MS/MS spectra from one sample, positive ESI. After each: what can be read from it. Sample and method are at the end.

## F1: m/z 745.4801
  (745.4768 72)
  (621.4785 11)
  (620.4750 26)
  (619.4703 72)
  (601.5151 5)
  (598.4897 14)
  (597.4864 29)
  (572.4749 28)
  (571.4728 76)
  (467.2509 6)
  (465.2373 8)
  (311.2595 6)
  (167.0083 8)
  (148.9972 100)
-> Best ion formula, uncertain: C41H71NaO8P+. (p = 0.68). Observed at 10.4 min.
Candidates for C41H71O8P [M+Na]+, with the chance of each: CCC=CCC=CCC=CCCCCCCCC(=O)OC(COC(=O)CCCCCCCC=CCC=CCCCCC)COP(=O)(O)OCC 0.30; none of these 0.70
Assigned peaks: 745.4768: precursor; 571.4728: C37H63O4+; 465.2373: C23H39NaO6P+; 167.0083: C2H9NaO5P+; 148.9972: C2H7NaO4P+

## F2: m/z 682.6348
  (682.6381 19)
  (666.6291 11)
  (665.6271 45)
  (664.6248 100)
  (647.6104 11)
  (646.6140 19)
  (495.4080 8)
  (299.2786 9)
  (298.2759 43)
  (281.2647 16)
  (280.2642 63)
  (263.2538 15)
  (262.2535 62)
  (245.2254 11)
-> Likely formula C42H83NO5 ([M+H]+, ion C42H84NO5+). A better scan would help confirm this. (p = 0.89). Observed at 10.2 min.
Assigned peaks: 682.6381: precursor; 664.6248: C42H82NO4+ (loss of H2O); 646.6140: C42H80NO3+ (loss of 2 H2O); 280.2642: C18H34NO+; 262.2535: C18H32N+; 245.2254: C18H29+

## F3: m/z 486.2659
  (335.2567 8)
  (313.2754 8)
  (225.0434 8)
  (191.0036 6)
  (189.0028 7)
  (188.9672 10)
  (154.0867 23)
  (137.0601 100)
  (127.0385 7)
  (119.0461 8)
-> Low-mass fragments fit 154.0867 C8H12NO2+, 137.0601 C8H9O2+. Observed at 10.2 min.

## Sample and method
Source given for the study: food metagenome
Mass spectrometer: maXis
Extract: ethanol-water
Material: food
Method: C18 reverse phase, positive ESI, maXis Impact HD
Project: GFOP - Food - Plate1-26;28
Tags: Food, Global FoodOmics, GFOP, Beverage
Repository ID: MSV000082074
